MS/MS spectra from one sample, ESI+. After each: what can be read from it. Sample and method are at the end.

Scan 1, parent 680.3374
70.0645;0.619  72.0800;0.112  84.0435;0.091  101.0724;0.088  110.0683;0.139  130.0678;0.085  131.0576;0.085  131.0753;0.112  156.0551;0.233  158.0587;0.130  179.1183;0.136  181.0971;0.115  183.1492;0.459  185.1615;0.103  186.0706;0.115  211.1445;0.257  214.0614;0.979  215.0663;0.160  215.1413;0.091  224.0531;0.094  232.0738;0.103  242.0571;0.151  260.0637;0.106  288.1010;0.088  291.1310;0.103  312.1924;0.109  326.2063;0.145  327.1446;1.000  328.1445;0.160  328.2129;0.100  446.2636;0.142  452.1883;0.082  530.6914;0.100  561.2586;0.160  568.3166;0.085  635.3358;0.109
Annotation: Fragments with one fitting formula: 156.0551 C9H6N3+, 70.0645 C4H8N+. Possible markers: 70.0645 (proline immonium). Formula: undetermined. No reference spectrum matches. RT 11.8 min.

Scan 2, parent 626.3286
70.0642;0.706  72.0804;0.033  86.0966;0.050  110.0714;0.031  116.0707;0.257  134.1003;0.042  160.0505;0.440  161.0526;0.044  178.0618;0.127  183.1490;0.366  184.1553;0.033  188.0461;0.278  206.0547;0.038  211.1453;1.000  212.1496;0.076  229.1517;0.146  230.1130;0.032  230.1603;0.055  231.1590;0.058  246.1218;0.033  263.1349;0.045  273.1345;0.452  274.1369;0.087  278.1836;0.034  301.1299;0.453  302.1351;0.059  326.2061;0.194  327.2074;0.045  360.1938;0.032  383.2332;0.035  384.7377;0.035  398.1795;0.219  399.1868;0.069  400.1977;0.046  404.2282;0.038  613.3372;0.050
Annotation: Likely formula C31H43N7O7 ([M+H]+, ion C31H44N7O7+). This scan alone may not settle the call. Confidence 0.78. RT 11.8 min.
Fragment ions: 70.0642 C4H8N+; 86.0966 C5H12N+; 116.0707 C5H10NO2+; 160.0505 C8H6N3O+; 178.0618 C8H8N3O2+; 183.1490 C10H19N2O+; 188.0461 C9H6N3O2+; 211.1453 C11H19N2O2+; 231.1590 C12H23O4+; 263.1349 C9H19N4O5+; 398.1795 C15H24N7O6+; 400.1977 C20H26N5O4+

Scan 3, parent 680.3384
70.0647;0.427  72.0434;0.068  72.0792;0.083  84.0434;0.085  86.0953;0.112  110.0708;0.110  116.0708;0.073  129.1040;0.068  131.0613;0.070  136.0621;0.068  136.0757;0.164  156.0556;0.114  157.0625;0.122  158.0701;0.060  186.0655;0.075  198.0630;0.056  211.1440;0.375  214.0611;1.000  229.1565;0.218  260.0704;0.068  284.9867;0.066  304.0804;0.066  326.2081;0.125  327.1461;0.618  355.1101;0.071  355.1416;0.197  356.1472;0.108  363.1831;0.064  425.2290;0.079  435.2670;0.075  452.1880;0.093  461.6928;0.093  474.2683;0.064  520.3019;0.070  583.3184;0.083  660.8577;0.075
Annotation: Fragments with one fitting formula: 156.0556 C9H6N3+, 116.0708 C5H10NO2+, 110.0708 C5H8N3+, 70.0647 C4H8N+. Possible markers: 70.0647 (proline immonium). Formula: undetermined. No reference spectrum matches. RT 11.8 min.

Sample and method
Organism or sample type: Pseudomonas aeruginosa
Acquired on: timsTOF Pro
Sample metadata: method: reversed-phase C18 LC-MS, ESI positive, timsTOF Pro; strain: isolate F2224; extract: methanol; medium: LB medium; material: bacterial cell pellet; time: grown to OD600 about 2
Dataset: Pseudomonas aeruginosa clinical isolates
